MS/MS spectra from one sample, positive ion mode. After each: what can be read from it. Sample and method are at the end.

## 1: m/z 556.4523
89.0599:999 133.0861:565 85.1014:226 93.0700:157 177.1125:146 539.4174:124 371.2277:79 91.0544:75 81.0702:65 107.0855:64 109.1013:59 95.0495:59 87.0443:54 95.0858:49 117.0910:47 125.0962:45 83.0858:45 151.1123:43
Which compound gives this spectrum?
By mass alone: 109.1013 C8H13+, 107.0855 C8H11+, 95.0495 C6H7O+, 93.0700 C7H9+, 91.0544 C7H7+, 89.0599 C4H9O2+, 87.0443 C4H7O2+, 85.1014 C6H13+, 81.0702 C6H9+. No confident formula. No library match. RT 6.3 min.

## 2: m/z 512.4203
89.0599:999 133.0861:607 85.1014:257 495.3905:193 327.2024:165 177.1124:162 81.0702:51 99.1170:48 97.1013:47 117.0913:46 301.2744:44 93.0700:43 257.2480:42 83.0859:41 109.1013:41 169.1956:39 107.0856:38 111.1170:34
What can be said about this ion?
By mass alone: 89.0599 C4H9O2+, 85.1014 C6H13+, 81.0702 C6H9+. No confident formula. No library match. RT 6.3 min.

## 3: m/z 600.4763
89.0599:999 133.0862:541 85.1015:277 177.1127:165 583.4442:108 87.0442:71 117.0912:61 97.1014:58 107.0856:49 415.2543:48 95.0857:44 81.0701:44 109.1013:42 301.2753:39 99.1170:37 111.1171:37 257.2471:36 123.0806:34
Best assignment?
By mass alone: 117.0912 C6H13O2+, 97.1014 C7H13+, 89.0599 C4H9O2+, 87.0442 C4H7O2+, 85.1015 C6H13+. No confident formula. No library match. RT 6.3 min.

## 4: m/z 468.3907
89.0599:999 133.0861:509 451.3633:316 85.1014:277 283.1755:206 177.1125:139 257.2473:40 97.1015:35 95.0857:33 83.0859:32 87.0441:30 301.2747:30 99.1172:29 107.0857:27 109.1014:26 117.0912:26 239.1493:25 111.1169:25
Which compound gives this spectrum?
Likely formula C24H50O7 ([M+NH4]+, ion C24H54NO7+). Likely class: Organooxygen compounds. Confidence 0.81. RT 6.3 min.
Ranked candidates for C24H50O7 [M+NH4]+: Hexaethylene glycol monododecyl ether, CCCCCCCCCCCCOCCOCCOCCOCCOCCOCCO 38% | CCCCCCCCCCC(C)OCCOCCOCCOCCOCCOCCO (in silico) 5% | other 57%
Fragment ions: 451.3633 = C24H51O7+ loss of NH3 | 283.1755 = C12H27O7+ | 257.2473 = C16H33O2+ | 85.1014 = C6H13+

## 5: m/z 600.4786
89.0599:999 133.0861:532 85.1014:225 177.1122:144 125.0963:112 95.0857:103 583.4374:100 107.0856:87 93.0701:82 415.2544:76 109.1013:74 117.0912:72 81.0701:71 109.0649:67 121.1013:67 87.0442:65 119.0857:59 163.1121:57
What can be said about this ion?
By mass alone: 163.1121 C11H15O+, 119.0857 C9H11+, 117.0912 C6H13O2+, 109.1013 C8H13+, 109.0649 C7H9O+, 107.0856 C8H11+, 95.0857 C7H11+, 93.0701 C7H9+, 89.0599 C4H9O2+, 87.0442 C4H7O2+, 85.1014 C6H13+, 81.0701 C6H9+. No confident formula. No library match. RT 6.4 min.

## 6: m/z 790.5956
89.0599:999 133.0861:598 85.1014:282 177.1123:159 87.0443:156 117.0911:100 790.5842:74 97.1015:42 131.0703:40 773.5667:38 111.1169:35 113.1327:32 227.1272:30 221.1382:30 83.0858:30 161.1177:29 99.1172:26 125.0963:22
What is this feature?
By mass alone: 117.0911 C6H13O2+, 89.0599 C4H9O2+, 87.0443 C4H7O2+, 85.1014 C6H13+. No confident formula. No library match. RT 6.4 min.

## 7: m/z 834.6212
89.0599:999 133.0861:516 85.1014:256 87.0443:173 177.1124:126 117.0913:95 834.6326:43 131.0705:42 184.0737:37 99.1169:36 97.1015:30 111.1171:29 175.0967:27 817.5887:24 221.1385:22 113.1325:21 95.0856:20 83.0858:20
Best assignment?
Tentatively CCCCCCCCCCCCCOCCOCCOCCOCCOCCOCCOCCOCCOCCOCCOCCOCCOCCOCCO or a related isomer (C41H84O15, [M+NH4]+). Likely class: Organooxygen compounds. Confidence 0.51. RT 6.4 min.
Ranked candidates for C41H84O15 [M+NH4]+: CCCCCCCCCCCCCOCCOCCOCCOCCOCCOCCOCCOCCOCCOCCOCCOCCOCCOCCO 37% | CC(C)CCCCCCCCCCOCCOCCOCCOCCOCCOCCOCCOCCOCCOCCOCCOCCOCCOCCO 5% | other 58%
Fragment ions: 177.1124 = C8H17O4+ | 131.0705 = C6H11O3+ | 117.0913 = C6H13O2+ | 89.0599 = C4H9O2+ | 87.0443 = C4H7O2+ | 85.1014 = C6H13+

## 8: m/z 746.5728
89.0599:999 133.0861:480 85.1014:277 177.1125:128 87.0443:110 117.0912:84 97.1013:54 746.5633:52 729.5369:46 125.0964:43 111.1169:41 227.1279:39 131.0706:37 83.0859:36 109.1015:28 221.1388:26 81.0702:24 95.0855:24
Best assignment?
By mass alone: 117.0912 C6H13O2+, 97.1013 C7H13+, 89.0599 C4H9O2+, 87.0443 C4H7O2+, 85.1014 C6H13+. No confident formula. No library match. RT 6.4 min.

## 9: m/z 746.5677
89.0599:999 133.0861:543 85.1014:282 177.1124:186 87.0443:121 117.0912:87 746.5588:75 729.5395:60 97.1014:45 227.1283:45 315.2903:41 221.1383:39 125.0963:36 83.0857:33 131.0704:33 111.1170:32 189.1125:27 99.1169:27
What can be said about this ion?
Tentatively CCCCCCCCCCCCCOCCOCCOCCOCCOCCOCCOCCOCCOCCOCCOCCOCCO or a related isomer (C37H76O13, [M+NH4]+). Confidence 0.51. RT 6.4 min.
Ranked candidates for C37H76O13 [M+NH4]+: CCCCCCCCCCCCCOCCOCCOCCOCCOCCOCCOCCOCCOCCOCCOCCOCCO 37% | CC(C)CCCCCCCCCCOCCOCCOCCOCCOCCOCCOCCOCCOCCOCCOCCOCCO 4% | other 59%
Fragment ions: 746.5588 = C37H80NO13+ precursor | 729.5395 = C37H77O13+ loss of NH3 | 315.2903 = C19H39O3+ | 227.1283 = C12H19O4+ | 177.1124 = C8H17O4+ | 117.0912 = C6H13O2+ | 97.1014 = C7H13+ | 89.0599 = C4H9O2+ | 87.0443 = C4H7O2+ | 85.1014 = C6H13+

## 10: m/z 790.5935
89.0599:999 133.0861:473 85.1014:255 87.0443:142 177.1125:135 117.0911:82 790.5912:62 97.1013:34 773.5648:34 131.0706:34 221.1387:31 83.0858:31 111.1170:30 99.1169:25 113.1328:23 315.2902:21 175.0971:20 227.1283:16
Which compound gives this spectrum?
Likely formula C39H80O14 ([M+NH4]+, ion C39H84NO14+). Confidence 0.84. RT 6.4 min.
Ranked candidates for C39H80O14 [M+NH4]+: CCCCCCCCCCCCCOCCOCCOCCOCCOCCOCCOCCOCCOCCOCCOCCOCCOCCO 45% | CC(C)CCCCCCCCCCOCCOCCOCCOCCOCCOCCOCCOCCOCCOCCOCCOCCOCCO 5% | other 50%
Fragment ions: 790.5912 = C39H84NO14+ precursor | 177.1125 = C8H17O4+ | 117.0911 = C6H13O2+ | 89.0599 = C4H9O2+ | 87.0443 = C4H7O2+ | 85.1014 = C6H13+

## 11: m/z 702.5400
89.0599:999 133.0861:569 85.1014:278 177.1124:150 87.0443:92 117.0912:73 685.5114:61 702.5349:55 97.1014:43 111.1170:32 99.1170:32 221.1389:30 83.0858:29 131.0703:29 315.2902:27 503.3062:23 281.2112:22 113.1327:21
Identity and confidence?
Likely formula C35H72O12 ([M+NH4]+, ion C35H76NO12+). Likely class: Organooxygen compounds. Confidence 0.80. RT 6.4 min.
Ranked candidates for C35H72O12 [M+NH4]+: CCCCCCCCCCCCCOCCOCCOCCOCCOCCOCCOCCOCCOCCOCCOCCO 47% | CC(C)CCCCCCCCCCOCCOCCOCCOCCOCCOCCOCCOCCOCCOCCOCCO 4% | other 49%
Fragment ions: 702.5349 = C35H76NO12+ precursor | 685.5114 = C35H73O12+ loss of NH3 | 177.1124 = C8H17O4+ | 117.0912 = C6H13O2+ | 97.1014 = C7H13+ | 89.0599 = C4H9O2+ | 87.0443 = C4H7O2+ | 85.1014 = C6H13+

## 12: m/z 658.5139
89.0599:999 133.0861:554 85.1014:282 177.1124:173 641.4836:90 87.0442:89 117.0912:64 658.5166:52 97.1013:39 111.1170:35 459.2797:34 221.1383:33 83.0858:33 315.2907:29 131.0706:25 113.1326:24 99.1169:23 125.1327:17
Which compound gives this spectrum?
Tentatively C13-Alcohol-10-ethoxylate, CCCCCCCCCCCCCOCCOCCOCCOCCOCCOCCOCCOCCOCCOCCO or a related isomer (C33H68O11, [M+NH4]+). Likely class: Organooxygen compounds. Confidence 0.52. RT 6.4 min.
Ranked candidates for C33H68O11 [M+NH4]+: C13-Alcohol-10-ethoxylate, CCCCCCCCCCCCCOCCOCCOCCOCCOCCOCCOCCOCCOCCOCCO 41% | CC(C)CCCCCCCCCCOCCOCCOCCOCCOCCOCCOCCOCCOCCOCCO 5% | other 54%
Fragment ions: 658.5166 = C33H72NO11+ precursor | 641.4836 = C33H69O11+ loss of NH3 | 177.1124 = C8H17O4+ | 117.0912 = C6H13O2+ | 89.0599 = C4H9O2+ | 87.0442 = C4H7O2+ | 85.1014 = C6H13+

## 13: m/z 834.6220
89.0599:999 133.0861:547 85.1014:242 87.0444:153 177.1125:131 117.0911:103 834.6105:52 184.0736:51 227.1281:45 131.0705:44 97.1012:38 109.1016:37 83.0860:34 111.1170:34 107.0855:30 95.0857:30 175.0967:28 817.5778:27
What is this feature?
By mass alone: 117.0911 C6H13O2+, 89.0599 C4H9O2+, 87.0444 C4H7O2+, 85.1014 C6H13+. No confident formula. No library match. RT 6.5 min.

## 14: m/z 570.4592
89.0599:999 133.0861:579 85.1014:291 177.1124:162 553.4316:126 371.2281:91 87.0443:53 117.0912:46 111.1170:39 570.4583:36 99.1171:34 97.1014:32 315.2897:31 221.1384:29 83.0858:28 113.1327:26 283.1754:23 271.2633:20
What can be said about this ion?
Likely formula C29H60O9 ([M+NH4]+, ion C29H64NO9+). Likely class: Organooxygen compounds. Confidence 0.98. RT 6.5 min.
Ranked candidates for C29H60O9 [M+NH4]+: CCCCCCCCCCCCCOCCOCCOCCOCCOCCOCCOCCOCCO 24% | CCCCCCCCCCCCOCCOCCOCCOCCOCCOCCOCCOCCOC 4% | CC(C)CCCCCCCCCCOCCOCCOCCOCCOCCOCCOCCOCCO 3% | other 69%
Fragment ions: 570.4583 = C29H64NO9+ precursor | 553.4316 = C29H61O9+ loss of NH3 | 371.2281 = C16H35O9+ | 177.1124 = C8H17O4+ | 117.0912 = C6H13O2+ | 89.0599 = C4H9O2+ | 87.0443 = C4H7O2+ | 85.1014 = C6H13+

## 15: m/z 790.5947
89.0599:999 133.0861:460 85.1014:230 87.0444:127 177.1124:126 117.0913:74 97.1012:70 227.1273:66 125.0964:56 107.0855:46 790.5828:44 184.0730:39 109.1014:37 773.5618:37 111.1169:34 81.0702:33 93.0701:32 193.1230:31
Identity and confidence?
Likely formula C39H80O14 ([M+NH4]+, ion C39H84NO14+). Confidence 0.82. RT 6.5 min.
Ranked candidates for C39H80O14 [M+NH4]+: CCCCCCCCCCCCCOCCOCCOCCOCCOCCOCCOCCOCCOCCOCCOCCOCCOCCO 45% | CC(C)CCCCCCCCCCOCCOCCOCCOCCOCCOCCOCCOCCOCCOCCOCCOCCOCCO 5% | other 50%
Fragment ions: 790.5828 = C39H84NO14+ precursor | 227.1273 = C12H19O4+ | 177.1124 = C8H17O4+ | 117.0913 = C6H13O2+ | 107.0855 = C8H11+ | 97.1012 = C7H13+ | 89.0599 = C4H9O2+ | 87.0444 = C4H7O2+ | 85.1014 = C6H13+

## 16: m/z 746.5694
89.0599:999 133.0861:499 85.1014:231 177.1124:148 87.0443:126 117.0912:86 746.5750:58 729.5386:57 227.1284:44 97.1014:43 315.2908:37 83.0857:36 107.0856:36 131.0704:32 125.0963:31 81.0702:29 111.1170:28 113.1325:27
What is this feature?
By mass alone: 117.0912 C6H13O2+, 89.0599 C4H9O2+, 87.0443 C4H7O2+, 85.1014 C6H13+. No confident formula. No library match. RT 6.5 min.

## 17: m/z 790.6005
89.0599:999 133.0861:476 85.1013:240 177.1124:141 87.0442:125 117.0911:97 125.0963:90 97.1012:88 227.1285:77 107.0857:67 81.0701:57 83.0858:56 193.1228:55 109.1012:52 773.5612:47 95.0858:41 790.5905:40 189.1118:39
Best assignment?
By mass alone: 117.0911 C6H13O2+, 109.1012 C8H13+, 107.0857 C8H11+, 97.1012 C7H13+, 89.0599 C4H9O2+, 87.0442 C4H7O2+, 85.1013 C6H13+, 83.0858 C6H11+, 81.0701 C6H9+. No confident formula. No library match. RT 6.5 min.

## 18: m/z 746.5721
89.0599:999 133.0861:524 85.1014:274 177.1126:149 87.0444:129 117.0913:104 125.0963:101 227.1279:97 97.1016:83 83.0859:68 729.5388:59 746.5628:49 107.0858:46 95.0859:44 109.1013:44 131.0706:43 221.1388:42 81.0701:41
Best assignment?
By mass alone: 117.0913 C6H13O2+, 97.1016 C7H13+, 89.0599 C4H9O2+, 87.0444 C4H7O2+, 85.1014 C6H13+, 83.0859 C6H11+. No confident formula. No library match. RT 6.6 min.

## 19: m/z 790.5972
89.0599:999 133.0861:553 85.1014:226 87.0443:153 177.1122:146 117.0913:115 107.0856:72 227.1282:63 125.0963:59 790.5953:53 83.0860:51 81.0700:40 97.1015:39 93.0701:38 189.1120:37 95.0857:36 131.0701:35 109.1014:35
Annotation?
By mass alone: 117.0913 C6H13O2+, 107.0856 C8H11+, 89.0599 C4H9O2+, 87.0443 C4H7O2+, 85.1014 C6H13+, 83.0860 C6H11+. No confident formula. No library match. RT 6.6 min.

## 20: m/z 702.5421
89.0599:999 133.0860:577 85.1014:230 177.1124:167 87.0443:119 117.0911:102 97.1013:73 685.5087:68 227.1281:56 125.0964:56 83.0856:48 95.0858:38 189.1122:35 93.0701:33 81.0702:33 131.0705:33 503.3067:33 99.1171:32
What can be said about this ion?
Likely formula C35H72O12 ([M+NH4]+, ion C35H76NO12+). Confidence 0.79. RT 6.6 min.
Ranked candidates for C35H72O12 [M+NH4]+: CCCCCCCCCCCCCOCCOCCOCCOCCOCCOCCOCCOCCOCCOCCOCCO 47% | CC(C)CCCCCCCCCCOCCOCCOCCOCCOCCOCCOCCOCCOCCOCCOCCO 4% | other 49%
Fragment ions: 685.5087 = C35H73O12+ loss of NH3 | 227.1281 = C12H19O4+ | 177.1124 = C8H17O4+ | 117.0911 = C6H13O2+ | 97.1013 = C7H13+ | 89.0599 = C4H9O2+ | 87.0443 = C4H7O2+ | 85.1014 = C6H13+ | 83.0856 = C6H11+

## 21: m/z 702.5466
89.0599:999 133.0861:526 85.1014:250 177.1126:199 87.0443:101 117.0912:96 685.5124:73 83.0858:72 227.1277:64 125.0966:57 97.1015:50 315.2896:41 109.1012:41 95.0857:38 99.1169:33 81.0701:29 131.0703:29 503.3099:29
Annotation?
By mass alone: 117.0912 C6H13O2+, 97.1015 C7H13+, 89.0599 C4H9O2+, 87.0443 C4H7O2+, 85.1014 C6H13+, 83.0858 C6H11+. No confident formula. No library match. RT 6.6 min.

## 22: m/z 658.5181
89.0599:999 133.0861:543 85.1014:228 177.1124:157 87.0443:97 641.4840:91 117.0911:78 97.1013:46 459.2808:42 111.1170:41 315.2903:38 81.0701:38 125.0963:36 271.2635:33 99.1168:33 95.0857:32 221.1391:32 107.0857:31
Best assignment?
By mass alone: 117.0911 C6H13O2+, 89.0599 C4H9O2+, 87.0443 C4H7O2+, 85.1014 C6H13+. No confident formula. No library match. RT 6.6 min.

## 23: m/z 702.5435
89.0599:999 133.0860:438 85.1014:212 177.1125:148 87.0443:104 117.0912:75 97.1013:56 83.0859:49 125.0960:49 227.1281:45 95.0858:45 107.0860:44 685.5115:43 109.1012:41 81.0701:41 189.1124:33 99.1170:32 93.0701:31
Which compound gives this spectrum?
By mass alone: 117.0912 C6H13O2+, 97.1013 C7H13+, 89.0599 C4H9O2+, 87.0443 C4H7O2+, 85.1014 C6H13+. No confident formula. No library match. RT 6.6 min.

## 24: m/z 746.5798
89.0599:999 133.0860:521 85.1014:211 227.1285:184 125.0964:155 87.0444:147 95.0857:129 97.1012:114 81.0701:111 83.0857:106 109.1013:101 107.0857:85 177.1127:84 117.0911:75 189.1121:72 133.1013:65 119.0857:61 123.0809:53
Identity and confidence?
Tentative formulas, best first: C41H80NO10+ (score 0.84, explains 100%). The first would be C41H79NO10 as [M+H]+. Under C41H80NO10+: assigned ions: 227.1285 C12H19O4+, 189.1121 C9H17O4+, 119.0857 C9H11+, 117.0911 C6H13O2+, 109.1013 C8H13+, 107.0857 C8H11+, 97.1012 C7H13+, 95.0857 C7H11+, 87.0444 C4H7O2+, 85.1014 C6H13+, 83.0857 C6H11+, 81.0701 C6H9+. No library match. RT 6.6 min.

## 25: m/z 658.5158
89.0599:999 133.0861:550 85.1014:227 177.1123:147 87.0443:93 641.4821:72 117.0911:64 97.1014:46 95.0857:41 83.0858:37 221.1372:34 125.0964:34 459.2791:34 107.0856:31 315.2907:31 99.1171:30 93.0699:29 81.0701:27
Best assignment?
By mass alone: 117.0911 C6H13O2+, 89.0599 C4H9O2+, 87.0443 C4H7O2+, 85.1014 C6H13+. No confident formula. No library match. RT 6.6 min.

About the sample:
Source given for the study: Homo sapiens
Acquired on: Q Exactive
Study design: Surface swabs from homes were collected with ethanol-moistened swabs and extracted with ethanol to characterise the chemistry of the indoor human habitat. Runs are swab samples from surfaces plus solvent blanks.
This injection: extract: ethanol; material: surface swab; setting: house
Project: Homechem LCMS data
Keywords: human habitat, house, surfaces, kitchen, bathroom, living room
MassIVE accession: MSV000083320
